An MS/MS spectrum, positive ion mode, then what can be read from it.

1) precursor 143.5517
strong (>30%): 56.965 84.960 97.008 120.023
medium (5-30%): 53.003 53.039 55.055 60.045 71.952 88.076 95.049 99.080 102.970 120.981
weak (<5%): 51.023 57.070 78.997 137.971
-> Formula: undetermined. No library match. Retention 416 s.

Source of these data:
Organism or sample type: Homo sapiens
Mass spectrometer: Q Exactive
Sample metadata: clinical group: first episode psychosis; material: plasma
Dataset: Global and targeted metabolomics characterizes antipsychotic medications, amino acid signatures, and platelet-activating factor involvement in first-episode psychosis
